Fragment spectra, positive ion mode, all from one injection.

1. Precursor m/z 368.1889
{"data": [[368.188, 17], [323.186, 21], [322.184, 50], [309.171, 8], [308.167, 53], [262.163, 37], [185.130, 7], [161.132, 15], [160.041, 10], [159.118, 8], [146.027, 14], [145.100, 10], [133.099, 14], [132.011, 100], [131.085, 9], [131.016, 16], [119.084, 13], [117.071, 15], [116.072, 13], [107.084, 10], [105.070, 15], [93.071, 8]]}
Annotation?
Likely formula C19H29NO4S ([M+H]+, ion C19H30NO4S+). It comes off at 6.5 min.
Annotated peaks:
- 368.188 C19H30NO4S+ precursor
- 322.184 C18H28NO2S+ (loss of CH2O2)
- 308.167 C17H26NO2S+ (loss of C2H4O2)
- 161.132 C12H17+
- 160.041 C6H10NO2S+
- 146.027 C5H8NO2S+
- 145.100 C11H13+
- 132.011 C4H6NO2S+
- 131.085 C10H11+
- 131.016 C5H7O2S+
- 119.084 C9H11+
- 105.070 C8H9+

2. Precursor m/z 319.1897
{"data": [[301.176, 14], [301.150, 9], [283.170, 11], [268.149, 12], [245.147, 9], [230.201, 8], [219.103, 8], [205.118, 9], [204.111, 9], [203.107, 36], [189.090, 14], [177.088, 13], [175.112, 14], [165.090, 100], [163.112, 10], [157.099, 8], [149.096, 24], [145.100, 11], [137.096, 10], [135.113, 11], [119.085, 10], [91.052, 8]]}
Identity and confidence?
Likely formula C19H26O4 ([M+H]+, ion C19H27O4+). It comes off at 7.0 min.
Annotated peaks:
- 203.107 C13H15O2+
- 189.090 C12H13O2+
- 165.090 C10H13O2+
- 149.096 C10H13O+
- 145.100 C11H13+
- 137.096 C9H13O+
- 119.085 C9H11+

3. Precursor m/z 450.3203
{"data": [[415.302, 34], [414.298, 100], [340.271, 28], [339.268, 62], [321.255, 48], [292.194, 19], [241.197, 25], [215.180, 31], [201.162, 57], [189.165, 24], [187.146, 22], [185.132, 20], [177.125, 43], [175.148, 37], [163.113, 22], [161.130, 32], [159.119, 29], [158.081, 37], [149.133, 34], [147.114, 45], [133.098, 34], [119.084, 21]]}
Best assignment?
Likely Glycoursodeoxycholic acid, CC(CCC(=O)NCC(=O)O)C1CCC2C3C(O)CC4CC(O)CCC4(C)C3CCC12C (C26H43NO5, [M+H]+). It comes off at 7.3 min.

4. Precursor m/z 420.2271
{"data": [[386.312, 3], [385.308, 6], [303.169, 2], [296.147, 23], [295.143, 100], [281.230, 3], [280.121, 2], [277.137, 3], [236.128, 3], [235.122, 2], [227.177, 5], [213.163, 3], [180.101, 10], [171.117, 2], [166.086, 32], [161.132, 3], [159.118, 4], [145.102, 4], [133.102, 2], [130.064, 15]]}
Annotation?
Best ion formula, uncertain: C25H30N3O3+. It comes off at 6.9 min.
Annotated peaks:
- 295.143 C18H19N2O2+
- 180.101 C10H14NO2+
- 166.086 C9H12NO2+
- 130.064 C9H8N+

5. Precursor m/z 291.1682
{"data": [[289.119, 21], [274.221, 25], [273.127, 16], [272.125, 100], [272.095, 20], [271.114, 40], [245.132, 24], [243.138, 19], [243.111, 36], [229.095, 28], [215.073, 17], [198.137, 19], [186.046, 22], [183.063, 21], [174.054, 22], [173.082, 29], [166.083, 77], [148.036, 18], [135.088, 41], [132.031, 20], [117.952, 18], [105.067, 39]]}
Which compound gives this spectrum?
Best ion formula, uncertain: C16H23N2O3+. This scan alone may not settle the call. Much of the strong signal is not assigned to this ion. It comes off at 5.9 min.

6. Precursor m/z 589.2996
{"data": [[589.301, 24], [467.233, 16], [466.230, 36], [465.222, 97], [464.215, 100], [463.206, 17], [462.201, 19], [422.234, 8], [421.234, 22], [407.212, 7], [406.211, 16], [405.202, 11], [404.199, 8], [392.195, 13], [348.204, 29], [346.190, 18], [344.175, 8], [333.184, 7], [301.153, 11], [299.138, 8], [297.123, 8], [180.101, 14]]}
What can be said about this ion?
Likely formula C33H40N4O6 ([M+H]+, ion C33H41N4O6+). It comes off at 6.1 min.
Structure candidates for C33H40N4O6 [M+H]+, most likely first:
- CC=C1C(=CC2=NC(=Cc3[nH]c(CC4NC(=O)C(CC)=C4C)c(C)c3CCC(=O)O)C(CCC(=O)O)=C2C)NC(=O)C1C (in silico) 0.13
- something else 0.87
Annotated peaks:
- 589.301 C33H41N4O6+ precursor
- 466.230 C26H32N3O5+
- 465.222 C28H33O6+
- 464.215 C26H30N3O5+
- 463.206 C28H31O6+
- 462.201 C26H28N3O5+
- 406.211 C24H28N3O3+
- 392.195 C23H26N3O3+
- 348.204 C22H26N3O+
- 346.190 C22H24N3O+
- 344.175 C22H22N3O+
- 333.184 C23H25O2+
- 301.153 C17H21N2O3+
- 299.138 C17H19N2O3+
- 297.123 C17H17N2O3+
- 180.101 C10H14NO2+

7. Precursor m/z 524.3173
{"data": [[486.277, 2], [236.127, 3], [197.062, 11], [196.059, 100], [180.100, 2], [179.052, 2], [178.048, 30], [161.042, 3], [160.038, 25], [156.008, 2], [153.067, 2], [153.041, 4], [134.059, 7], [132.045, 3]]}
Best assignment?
Best ion formula, uncertain: C28H46NO8+. It comes off at 5.8 min.
Annotated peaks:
- 196.059 C9H10NO4+
- 178.048 C9H8NO3+
- 160.038 C9H6NO2+
- 134.059 C8H8NO+

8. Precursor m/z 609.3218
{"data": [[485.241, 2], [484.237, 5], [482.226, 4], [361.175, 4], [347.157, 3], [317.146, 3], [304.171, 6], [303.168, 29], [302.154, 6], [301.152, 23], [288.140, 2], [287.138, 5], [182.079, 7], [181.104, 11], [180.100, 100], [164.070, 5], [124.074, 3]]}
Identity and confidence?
Likely formula C33H44N4O7 ([M+H]+, ion C33H45N4O7+). It comes off at 5.9 min.
Structure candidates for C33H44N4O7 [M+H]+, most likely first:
- CCC1=C(C)C(Cc2[nH]c(Cc3[nH]c(CC4NC(=O)C(C)=C4CCO)c(C)c3CCC(=O)O)c(CCC(=O)O)c2C)NC1=O 0.30
- CC=C1C(=O)NC(Cc2[nH]c(Cc3[nH]c(=CC4NC(=O)C(C)C4CC)c(=CO)c3CCC(=O)O)c(CCC(=O)O)c2C)C1C 0.04
- CCC1C(=O)NC(Cc2[nH]c(Cc3[nH]c(C=C4NC(=O)C(C)C4CC)c(C)c3CCC(=O)O)c(CCC(=O)O)c2C)C1=CO 0.04
- something else 0.62
Annotated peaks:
- 361.175 C19H25N2O5+
- 303.168 C17H23N2O3+
- 301.152 C17H21N2O3+
- 287.138 C16H19N2O3+
- 180.100 C10H14NO2+
- 164.070 C9H10NO2+

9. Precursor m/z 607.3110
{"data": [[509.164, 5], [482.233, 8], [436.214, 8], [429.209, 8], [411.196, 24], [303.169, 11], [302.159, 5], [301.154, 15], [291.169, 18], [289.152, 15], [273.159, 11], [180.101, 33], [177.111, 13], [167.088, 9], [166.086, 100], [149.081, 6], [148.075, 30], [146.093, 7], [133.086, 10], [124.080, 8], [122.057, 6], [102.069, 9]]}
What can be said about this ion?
Best ion formula, uncertain: C33H43N4O7+. This scan alone may not settle the call. It comes off at 6.3 min.
Annotated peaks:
- 482.233 C31H32NO4+
- 429.209 C22H29N4O5+
- 303.169 C17H23N2O3+
- 301.154 C17H21N2O3+
- 291.169 C16H23N2O3+
- 289.152 C16H21N2O3+
- 273.159 C16H21N2O2+
- 180.101 C10H14NO2+
- 166.086 C9H12NO2+
- 148.075 C9H10NO+
- 146.093 C5H12N3O2+

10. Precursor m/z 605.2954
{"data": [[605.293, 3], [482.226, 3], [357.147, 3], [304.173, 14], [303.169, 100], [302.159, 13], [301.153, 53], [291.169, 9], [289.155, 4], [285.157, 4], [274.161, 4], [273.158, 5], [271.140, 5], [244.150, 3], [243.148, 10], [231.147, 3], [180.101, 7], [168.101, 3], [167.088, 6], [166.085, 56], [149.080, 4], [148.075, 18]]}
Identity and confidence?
Likely formula C33H40N4O7 ([M+H]+, ion C33H41N4O7+). This scan alone may not settle the call. It comes off at 6.5 min.
Annotated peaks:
- 605.293 C33H41N4O7+ precursor
- 303.169 C17H23N2O3+
- 302.159 C14H24NO6+
- 301.153 C17H21N2O3+
- 291.169 C16H23N2O3+
- 289.155 C16H21N2O3+
- 273.158 C16H21N2O2+
- 271.140 C11H19N4O4+
- 243.148 C15H19N2O+
- 180.101 C10H14NO2+
- 166.085 C9H12NO2+
- 148.075 C9H10NO+

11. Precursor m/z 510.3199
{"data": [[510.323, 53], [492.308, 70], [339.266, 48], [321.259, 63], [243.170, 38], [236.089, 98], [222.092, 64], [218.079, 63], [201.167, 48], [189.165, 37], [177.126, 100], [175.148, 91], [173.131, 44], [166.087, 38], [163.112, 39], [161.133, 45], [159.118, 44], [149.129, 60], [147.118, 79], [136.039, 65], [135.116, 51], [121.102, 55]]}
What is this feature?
Best ion formula, uncertain: C28H48NO5S+. This scan alone may not settle the call. It comes off at 6.9 min.
Annotated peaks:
- 510.323 C28H48NO5S+ precursor
- 339.266 C24H35O+
- 321.259 C21H37S+
- 236.089 C12H14NO4+
- 222.092 C12H16NOS+
- 201.167 C12H25S+
- 189.165 C11H25S+
- 177.126 C12H17O+
- 175.148 C13H19+
- 173.131 C13H17+
- 159.118 C9H19S+
- 136.039 C7H6NO2+
- 135.116 C10H15+

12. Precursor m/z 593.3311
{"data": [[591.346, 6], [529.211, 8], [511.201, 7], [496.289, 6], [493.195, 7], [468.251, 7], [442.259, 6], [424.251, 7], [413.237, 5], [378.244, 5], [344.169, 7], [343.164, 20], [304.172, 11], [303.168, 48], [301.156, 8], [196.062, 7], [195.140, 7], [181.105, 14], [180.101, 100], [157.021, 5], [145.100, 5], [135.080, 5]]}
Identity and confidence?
Likely formula C33H44N4O6 ([M+H]+, ion C33H45N4O6+). Likely class: Tetrapyrroles and derivatives. It comes off at 7.3 min.
Structure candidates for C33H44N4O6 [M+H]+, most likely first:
- Urobilinogen, CCC1=C(C)C(Cc2[nH]c(Cc3[nH]c(CC4NC(=O)C(C)=C4CC)c(C)c3CCC(=O)O)c(CCC(=O)O)c2C)NC1=O 0.47
- CCC1=C(C)C(Cc2[nH]c(Cc3[nH]c(CC4NC(=O)C(CC)=C4C)c(C)c3CCC(=O)O)c(CCC(=O)O)c2C)NC1=O 0.04
- CCC1=C(C)C(Cc2[nH]c(Cc3[nH]c(C=C4NC(=O)C(C)C4CC)c(C)c3CCC(=O)O)c(CCC(=O)O)c2C)NC1=O 0.04
- something else 0.45
Annotated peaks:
- 468.251 C31H34NO3+
- 413.237 C19H33N4O6+
- 343.164 C19H23N2O4+
- 303.168 C17H23N2O3+
- 180.101 C10H14NO2+
- 145.100 C11H13+
- 135.080 C9H11O+

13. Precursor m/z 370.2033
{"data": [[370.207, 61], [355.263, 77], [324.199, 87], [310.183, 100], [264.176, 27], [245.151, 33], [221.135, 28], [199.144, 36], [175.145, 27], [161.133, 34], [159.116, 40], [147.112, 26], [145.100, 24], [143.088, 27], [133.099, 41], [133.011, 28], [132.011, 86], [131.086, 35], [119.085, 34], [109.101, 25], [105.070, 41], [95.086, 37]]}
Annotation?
Precursor loses CH2O2 to 324.199, C2H4O2 to 310.183. Ranked ion formulas (unconfirmed): C19H32NO4S+ (score 0.67, explains 71%). The first would be C19H31NO4S as [M+H]+. Assuming C19H32NO4S+: assigned ions: 324.199 C18H30NO2S+, 310.183 C17H28NO2S+, 264.176 C16H26NS+, 245.151 C16H21O2+, 221.135 C14H21S+, 159.116 C12H15+, 145.100 C11H13+, 143.088 C8H15S+, 133.011 C8H5S+, 132.011 C4H6NO2S+, 131.086 C10H11+, 119.085 C9H11+, 109.101 C8H13+, 105.070 C8H9+, 95.086 C7H11+. It comes off at 7.2 min.

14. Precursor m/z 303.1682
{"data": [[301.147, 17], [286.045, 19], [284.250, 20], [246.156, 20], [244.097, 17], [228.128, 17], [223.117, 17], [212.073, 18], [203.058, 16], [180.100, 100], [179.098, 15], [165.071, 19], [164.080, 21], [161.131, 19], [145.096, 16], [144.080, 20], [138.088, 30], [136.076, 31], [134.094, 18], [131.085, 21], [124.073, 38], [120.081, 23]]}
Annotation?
Best ion formula, uncertain: C17H23N2O3+. This scan alone may not settle the call. Much of the strong signal is not assigned to this ion. It comes off at 6.0 min.

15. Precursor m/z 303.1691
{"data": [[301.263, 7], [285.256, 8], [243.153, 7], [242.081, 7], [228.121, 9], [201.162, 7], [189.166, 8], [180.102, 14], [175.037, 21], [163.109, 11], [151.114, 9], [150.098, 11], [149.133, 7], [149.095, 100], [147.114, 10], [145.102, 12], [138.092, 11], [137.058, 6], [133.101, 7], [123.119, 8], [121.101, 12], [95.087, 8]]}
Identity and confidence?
Best ion formula, uncertain: C17H23N2O3+. It comes off at 6.8 min.
Annotated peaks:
- 201.162 C15H21+
- 180.102 C10H14NO2+
- 175.037 C10H7O3+
- 149.133 C11H17+
- 149.095 C10H13O+
- 133.101 C10H13+
- 121.101 C9H13+

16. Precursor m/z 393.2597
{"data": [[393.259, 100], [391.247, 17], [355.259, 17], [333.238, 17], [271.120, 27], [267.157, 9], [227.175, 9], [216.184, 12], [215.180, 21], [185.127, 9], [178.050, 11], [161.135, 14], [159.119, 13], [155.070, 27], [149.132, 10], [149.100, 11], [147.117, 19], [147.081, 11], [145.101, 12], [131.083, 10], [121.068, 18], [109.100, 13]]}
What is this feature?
Best ion formula, uncertain: C21H38NaO5+. The call may need more than this one scan. It comes off at 7.4 min.

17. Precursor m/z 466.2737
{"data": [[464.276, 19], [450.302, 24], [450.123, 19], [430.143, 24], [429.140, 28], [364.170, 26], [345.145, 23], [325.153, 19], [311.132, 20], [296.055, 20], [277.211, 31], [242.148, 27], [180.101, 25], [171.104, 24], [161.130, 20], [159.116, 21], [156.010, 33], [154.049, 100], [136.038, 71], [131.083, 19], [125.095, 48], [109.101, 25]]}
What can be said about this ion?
Fragments with one fitting formula: 159.116 C12H15+, 109.101 C8H13+. It comes off at 5.9 min.

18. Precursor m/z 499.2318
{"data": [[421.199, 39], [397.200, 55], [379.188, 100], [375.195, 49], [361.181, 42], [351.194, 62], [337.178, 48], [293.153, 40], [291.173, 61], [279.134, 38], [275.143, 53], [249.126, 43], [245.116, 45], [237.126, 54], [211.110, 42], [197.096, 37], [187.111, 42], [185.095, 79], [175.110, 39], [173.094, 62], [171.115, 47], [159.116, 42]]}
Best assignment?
Best ion formula, uncertain: C28H35O8+. It comes off at 6.8 min.
Annotated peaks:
- 421.199 C26H29O5+ (loss of C2H6O3)
- 397.200 C24H29O5+
- 379.188 C24H27O4+
- 375.195 C25H27O3+
- 351.194 C23H27O3+
- 337.178 C22H25O3+
- 293.153 C20H21O2+
- 291.173 C21H23O+
- 275.143 C20H19O+
- 249.126 C18H17O+
- 245.116 C15H17O3+
- 237.126 C17H17O+
- 211.110 C15H15O+
- 197.096 C14H13O+
- 187.111 C13H15O+
- 185.095 C13H13O+
- 173.094 C12H13O+
- 171.115 C13H15+
- 159.116 C12H15+

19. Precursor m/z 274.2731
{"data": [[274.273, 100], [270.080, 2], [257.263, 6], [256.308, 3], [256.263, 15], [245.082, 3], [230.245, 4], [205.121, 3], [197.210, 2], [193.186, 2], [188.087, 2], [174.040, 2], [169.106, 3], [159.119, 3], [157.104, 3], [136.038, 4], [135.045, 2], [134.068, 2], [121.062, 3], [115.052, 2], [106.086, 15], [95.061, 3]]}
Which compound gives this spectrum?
Ion formula C16H36NO2+; adduct and structure open. It comes off at 7.1 min.

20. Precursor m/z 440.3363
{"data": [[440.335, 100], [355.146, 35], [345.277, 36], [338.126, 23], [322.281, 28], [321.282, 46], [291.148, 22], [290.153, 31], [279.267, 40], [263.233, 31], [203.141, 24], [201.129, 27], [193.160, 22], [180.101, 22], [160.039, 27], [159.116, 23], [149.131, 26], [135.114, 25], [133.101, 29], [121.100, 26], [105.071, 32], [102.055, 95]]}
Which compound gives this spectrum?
Best ion formula, uncertain: C25H46NO5+. It comes off at 7.4 min.

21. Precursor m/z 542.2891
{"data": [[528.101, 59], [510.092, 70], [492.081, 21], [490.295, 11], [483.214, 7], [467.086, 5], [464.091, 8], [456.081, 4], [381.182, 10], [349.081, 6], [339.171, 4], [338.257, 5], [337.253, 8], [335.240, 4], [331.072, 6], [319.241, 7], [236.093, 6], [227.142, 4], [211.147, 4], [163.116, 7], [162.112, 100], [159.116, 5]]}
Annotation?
Fragments with one fitting formula: 162.112 C7H16NO3+, 159.116 C12H15+. It comes off at 7.0 min.

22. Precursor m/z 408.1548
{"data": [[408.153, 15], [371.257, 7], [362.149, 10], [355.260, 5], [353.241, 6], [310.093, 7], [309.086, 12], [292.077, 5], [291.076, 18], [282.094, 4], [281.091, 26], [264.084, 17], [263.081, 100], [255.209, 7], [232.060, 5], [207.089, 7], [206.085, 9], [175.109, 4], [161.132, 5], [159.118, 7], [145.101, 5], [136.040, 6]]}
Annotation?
Likely formula C22H21N3O5 ([M+H]+, ion C22H22N3O5+). It comes off at 7.0 min.
Structure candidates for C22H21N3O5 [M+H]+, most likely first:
- CC(C)C(NC(=O)c1cc2c([nH]c3ccccc32)c(-c2ccc(CO)o2)n1)C(=O)O (in silico) 0.21
- something else 0.79
Annotated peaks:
- 408.153 C22H22N3O5+ precursor
- 362.149 C21H20N3O3+ (loss of CH2O2)
- 309.086 C17H13N2O4+ (loss of C5H9NO)
- 291.076 C17H11N2O3+
- 281.091 C16H13N2O3+
- 263.081 C16H11N2O2+
- 232.060 C12H10NO4+
- 161.132 C12H17+
- 145.101 C11H13+
- 136.040 C7H6NO2+

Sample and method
Listed for the study as a whole: Homo sapiens, Rattus norvegicus
Acquired on: maXis
Preparation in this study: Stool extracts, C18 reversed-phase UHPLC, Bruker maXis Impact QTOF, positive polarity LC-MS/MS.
Method: C18 RP-UHPLC, positive mode, Bruker maXis Impact
Material: stool
Dataset: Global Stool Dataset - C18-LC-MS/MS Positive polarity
Keywords: Stool
Repository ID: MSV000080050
